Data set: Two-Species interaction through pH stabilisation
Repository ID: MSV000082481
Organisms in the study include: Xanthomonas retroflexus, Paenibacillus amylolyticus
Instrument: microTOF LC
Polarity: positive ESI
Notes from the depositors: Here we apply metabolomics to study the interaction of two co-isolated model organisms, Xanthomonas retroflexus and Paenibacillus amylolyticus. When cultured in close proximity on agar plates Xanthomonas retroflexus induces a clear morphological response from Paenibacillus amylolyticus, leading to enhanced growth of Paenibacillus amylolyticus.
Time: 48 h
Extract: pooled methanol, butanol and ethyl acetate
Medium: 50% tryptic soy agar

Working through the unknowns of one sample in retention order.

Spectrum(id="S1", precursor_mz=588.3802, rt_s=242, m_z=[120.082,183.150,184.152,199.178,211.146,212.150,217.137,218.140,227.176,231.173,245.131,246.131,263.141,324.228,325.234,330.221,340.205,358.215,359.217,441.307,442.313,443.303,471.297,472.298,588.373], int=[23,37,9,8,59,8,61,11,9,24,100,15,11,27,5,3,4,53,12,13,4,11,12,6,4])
[M+H]+ of C31H49N5O6; a weak lead is CCC(C)C(NC(=O)C1CCCN1C(=O)C(N)Cc1ccccc1)C(=O)NC(CC(C)C)C(=O)NC(C(=O)O)C(C)C or something close to it. This scan alone may not settle the call. (p = 0.51).
Candidates for C31H49N5O6 [M+H]+, with the chance of each: CCC(C)C(NC(=O)C(NC(=O)C1CCCN1C(=O)C(N)Cc1ccccc1)C(C)CC)C(=O)NC(C(=O)O)C(C)C, p=0.12; CCC(C)C(NC(=O)C1CCCN1C(=O)C(N)Cc1ccccc1)C(=O)NC(CC(C)C)C(=O)NC(C(=O)O)C(C)C, p=0.03; other, p=0.85
Assigned peaks: 588.373 = C31H50N5O6+ (precursor); 471.297 = C26H39N4O4+; 443.303 = C25H39N4O3+; 358.215 = C20H28N3O3+; 263.141 = C14H19N2O3+; 246.131 = C18H16N+; 227.176 = C12H23N2O2+; 217.137 = C13H17N2O+; 211.146 = C11H19N2O2+; 183.150 = C10H19N2O+; 120.082 = C8H10N+

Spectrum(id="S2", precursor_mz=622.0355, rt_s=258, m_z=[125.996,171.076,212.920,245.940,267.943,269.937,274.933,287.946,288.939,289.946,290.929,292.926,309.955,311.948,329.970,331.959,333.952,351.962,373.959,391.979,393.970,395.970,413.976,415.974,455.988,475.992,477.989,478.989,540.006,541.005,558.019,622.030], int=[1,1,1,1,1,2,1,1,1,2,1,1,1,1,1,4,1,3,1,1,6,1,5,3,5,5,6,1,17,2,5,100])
Likely inorganic or metal-containing ion. This scan alone may not settle the call. (p = 0.74)

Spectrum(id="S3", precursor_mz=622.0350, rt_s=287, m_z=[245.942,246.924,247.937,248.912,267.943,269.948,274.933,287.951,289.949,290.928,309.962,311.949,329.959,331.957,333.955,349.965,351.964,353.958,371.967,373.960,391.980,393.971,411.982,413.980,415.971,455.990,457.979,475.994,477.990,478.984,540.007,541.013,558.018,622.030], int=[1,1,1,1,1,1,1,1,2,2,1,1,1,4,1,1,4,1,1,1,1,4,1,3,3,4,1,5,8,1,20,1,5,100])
Likely inorganic or metal-containing ion. This scan alone may not settle the call. (p = 0.74)

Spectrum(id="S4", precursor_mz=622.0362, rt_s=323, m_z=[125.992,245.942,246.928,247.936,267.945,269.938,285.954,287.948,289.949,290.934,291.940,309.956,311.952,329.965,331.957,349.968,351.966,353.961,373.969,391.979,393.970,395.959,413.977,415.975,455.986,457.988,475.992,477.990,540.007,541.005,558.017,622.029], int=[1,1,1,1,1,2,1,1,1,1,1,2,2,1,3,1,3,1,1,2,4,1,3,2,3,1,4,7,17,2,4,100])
Likely inorganic or metal-containing ion. This scan alone may not settle the call. (p = 0.77)

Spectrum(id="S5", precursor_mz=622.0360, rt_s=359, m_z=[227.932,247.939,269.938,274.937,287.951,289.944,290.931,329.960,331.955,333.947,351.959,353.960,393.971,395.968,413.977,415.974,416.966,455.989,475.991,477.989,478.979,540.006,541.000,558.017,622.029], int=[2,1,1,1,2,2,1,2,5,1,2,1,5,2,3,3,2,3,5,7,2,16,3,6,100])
Likely inorganic or metal-containing ion. This scan alone may not settle the call. (p = 0.77)

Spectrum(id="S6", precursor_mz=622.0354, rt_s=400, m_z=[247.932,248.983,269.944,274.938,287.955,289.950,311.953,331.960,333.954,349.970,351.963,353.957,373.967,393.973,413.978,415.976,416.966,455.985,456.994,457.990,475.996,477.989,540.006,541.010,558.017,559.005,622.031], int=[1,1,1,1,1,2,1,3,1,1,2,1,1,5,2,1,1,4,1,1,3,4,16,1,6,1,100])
Likely inorganic or metal-containing ion. This scan alone may not settle the call. (p = 0.77)

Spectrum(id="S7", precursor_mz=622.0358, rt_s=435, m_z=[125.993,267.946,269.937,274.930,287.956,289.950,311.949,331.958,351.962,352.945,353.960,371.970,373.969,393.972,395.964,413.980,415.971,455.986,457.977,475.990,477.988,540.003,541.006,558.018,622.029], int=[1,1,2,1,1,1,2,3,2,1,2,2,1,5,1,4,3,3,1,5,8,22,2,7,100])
Likely inorganic or metal-containing ion. This scan alone may not settle the call. (p = 0.71)

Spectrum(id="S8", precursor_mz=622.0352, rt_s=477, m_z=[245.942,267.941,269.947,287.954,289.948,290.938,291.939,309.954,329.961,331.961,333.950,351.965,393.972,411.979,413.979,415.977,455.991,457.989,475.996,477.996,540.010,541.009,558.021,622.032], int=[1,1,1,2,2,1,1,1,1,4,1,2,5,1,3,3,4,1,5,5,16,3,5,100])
Likely inorganic or metal-containing ion. This scan alone may not settle the call. (p = 0.69)
